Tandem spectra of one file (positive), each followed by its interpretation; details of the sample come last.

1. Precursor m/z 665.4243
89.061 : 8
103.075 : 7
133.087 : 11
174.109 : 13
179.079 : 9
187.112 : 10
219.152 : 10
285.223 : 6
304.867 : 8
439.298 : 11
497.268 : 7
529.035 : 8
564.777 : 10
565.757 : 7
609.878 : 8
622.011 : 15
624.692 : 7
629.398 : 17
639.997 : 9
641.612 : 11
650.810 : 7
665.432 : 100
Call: Neutral losses: 2 H2O to 629.398. Small ions: 89.061 C4H9O2+. Retention 267 s.

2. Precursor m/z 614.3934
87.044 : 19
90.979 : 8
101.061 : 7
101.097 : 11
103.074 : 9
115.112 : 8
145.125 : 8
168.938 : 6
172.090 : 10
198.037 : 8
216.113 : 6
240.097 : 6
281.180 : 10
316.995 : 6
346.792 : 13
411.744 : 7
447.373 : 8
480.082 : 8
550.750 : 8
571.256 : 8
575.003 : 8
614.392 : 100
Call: Small ions: 101.061 C5H9O2+, 87.044 C4H7O2+. Retention 273 s.

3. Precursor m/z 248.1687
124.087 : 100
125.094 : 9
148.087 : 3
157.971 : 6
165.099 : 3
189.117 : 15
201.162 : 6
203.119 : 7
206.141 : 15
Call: Ion formula probably C12H19N6+. What was isolated is the M+1 isotope of that ion. Retention 337 s.

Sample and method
Species: Homo sapiens
Acquired on: maXis
Preparation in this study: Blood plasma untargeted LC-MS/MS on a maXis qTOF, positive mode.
Method: LC-MS/MS positive mode maXis
Clinical group: before antibiotics
Time: 360 min after dosing
Treatment: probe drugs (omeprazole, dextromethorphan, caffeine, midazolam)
Material: blood plasma
Study: INN - Drug Metabolism Blood
